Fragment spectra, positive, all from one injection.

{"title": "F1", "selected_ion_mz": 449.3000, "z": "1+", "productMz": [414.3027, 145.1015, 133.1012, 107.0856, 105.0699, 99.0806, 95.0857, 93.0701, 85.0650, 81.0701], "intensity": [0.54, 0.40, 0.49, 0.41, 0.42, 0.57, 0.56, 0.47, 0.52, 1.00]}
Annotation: Tentative composition C23H42N2NaO5+. This ion alone may not settle the call. (p = 0.63). Retention time: 264 s.

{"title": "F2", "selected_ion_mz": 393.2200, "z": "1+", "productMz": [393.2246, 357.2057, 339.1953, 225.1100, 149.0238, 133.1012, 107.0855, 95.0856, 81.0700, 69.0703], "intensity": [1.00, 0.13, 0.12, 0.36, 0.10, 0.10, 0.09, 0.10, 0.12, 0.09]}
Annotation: Low-mass fragments fit 133.1012 C10H13+, 95.0856 C7H11+, 81.0700 C6H9+. Retention time: 265 s.

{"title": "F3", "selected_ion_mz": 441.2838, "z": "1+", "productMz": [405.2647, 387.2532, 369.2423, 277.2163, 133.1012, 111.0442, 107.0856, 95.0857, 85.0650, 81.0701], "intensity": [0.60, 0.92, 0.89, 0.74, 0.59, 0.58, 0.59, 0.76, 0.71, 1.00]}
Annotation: C24H41O7+; most likely C24H40O7 as [M+H]+. No structure assigned. (p = 0.89). Retention time: 266 s.

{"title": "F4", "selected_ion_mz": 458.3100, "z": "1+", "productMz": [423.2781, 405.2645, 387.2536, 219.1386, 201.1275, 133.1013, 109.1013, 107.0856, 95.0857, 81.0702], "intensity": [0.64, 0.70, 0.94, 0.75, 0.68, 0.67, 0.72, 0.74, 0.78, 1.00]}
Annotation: Tentative composition C24H44NO7+. This ion alone may not settle the call. (p = 0.70). Retention time: 267 s.

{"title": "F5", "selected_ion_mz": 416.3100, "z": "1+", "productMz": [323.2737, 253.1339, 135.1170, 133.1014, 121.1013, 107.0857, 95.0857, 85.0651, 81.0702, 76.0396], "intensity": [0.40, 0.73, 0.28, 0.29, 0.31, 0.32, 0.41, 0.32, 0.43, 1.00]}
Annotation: Low-mass fragments fit 95.0857 C7H11+, 81.0702 C6H9+, 76.0396 C2H6NO2+. Retention time: 268 s.

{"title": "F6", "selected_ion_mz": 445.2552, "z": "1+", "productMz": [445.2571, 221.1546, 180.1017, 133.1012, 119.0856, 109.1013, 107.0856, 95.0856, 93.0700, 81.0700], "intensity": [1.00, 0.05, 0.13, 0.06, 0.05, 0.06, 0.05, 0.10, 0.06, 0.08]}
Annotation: Tentative composition C24H38NaO6+. This ion alone may not settle the call. (p = 0.65). Retention time: 268 s.

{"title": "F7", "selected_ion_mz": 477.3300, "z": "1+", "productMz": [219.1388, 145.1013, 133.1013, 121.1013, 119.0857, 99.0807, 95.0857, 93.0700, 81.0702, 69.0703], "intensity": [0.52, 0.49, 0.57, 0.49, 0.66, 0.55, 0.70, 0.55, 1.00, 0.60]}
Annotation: Ranked ion formulas (unconfirmed): C27H45N2O5+ 0.11. Low-mass fragments fit 119.0857 C9H11+, 95.0857 C7H11+, 81.0702 C6H9+. Retention time: 269 s.

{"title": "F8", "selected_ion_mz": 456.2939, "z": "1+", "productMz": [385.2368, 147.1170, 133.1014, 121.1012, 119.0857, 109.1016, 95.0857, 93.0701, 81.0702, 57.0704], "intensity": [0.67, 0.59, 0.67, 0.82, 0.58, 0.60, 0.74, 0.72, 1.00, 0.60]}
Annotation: Tentative composition C24H42NO7+. A better scan would help confirm this. (p = 0.71). Retention time: 271 s.

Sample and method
Organism or sample type: Homo sapiens
Mass spectrometer: Q Exactive
Sample: material: urine; method: C18 positive ESI, Q Exactive; extract: methanol; clinical group: healthy
Project: Amerindians UrbanizationGradient
